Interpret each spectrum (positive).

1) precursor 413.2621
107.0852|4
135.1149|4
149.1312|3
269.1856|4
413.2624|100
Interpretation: Ion formula probably C24H38NaO4+. This scan alone may not settle the call. It comes off at 6.3 min.
Possible structures for C24H38O4 [M+Na]+ (probability): Apocholic acid, CC(CCC(=O)O)C1CCC2=C3CCC4CC(O)CCC4(C)C3CC(O)C21C: 25% | none of these: 75%
Peak formulas, by exact mass: m/z 107.0852 C8H11+ | m/z 149.1312 C11H17+ | m/z 269.1856 C17H26NaO+ loss of C7H12O3 | m/z 413.2624 precursor

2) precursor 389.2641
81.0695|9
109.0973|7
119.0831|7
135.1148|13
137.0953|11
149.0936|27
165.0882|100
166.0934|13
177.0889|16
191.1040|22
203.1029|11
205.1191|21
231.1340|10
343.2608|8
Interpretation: C24H37O4+; most likely C24H36O4 as [M+H]+. No structure assigned. Some main peaks are unassigned, so the spectrum may be mixed. It comes off at 6.7 min.

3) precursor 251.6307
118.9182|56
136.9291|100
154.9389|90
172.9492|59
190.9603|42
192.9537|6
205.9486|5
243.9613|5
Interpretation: Reads as inorganic or metal-containing ion. It comes off at 6.8 min.

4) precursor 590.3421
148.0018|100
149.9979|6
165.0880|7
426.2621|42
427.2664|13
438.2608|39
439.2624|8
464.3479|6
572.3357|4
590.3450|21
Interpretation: C31H53NNaO6S+; most likely C31H53NO6S as [M+Na]+. No structure assigned. Class: Prenol lipids. It comes off at 7.2 min.
Possible structures for C31H53NO6S [M+Na]+ (probability): Cc1c(C)c2c(c(C)c1O)CCC(C)(CCCC(C)CCCC(C)CCCC(C)C(=O)NCCS(=O)(=O)O)O2 (in silico): 15% | none of these: 85%
Peak formulas, by exact mass: m/z 149.9979 C5H5NNaOS+ | m/z 165.0880 C8H14NaO2+ | m/z 572.3357 C31H51NNaO5S+ loss of H2O | m/z 590.3450 precursor

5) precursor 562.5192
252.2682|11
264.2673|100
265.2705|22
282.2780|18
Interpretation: A weak lead: Cer 36:3;O2, C36H67NO3, [M+H]+. It comes off at 10.5 min.
Peak formulas, by exact mass: m/z 252.2682 C17H34N+ | m/z 264.2673 C18H34N+ | m/z 282.2780 C18H36NO+

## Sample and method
Species: Mus musculus
Mass spectrometer: impact
Study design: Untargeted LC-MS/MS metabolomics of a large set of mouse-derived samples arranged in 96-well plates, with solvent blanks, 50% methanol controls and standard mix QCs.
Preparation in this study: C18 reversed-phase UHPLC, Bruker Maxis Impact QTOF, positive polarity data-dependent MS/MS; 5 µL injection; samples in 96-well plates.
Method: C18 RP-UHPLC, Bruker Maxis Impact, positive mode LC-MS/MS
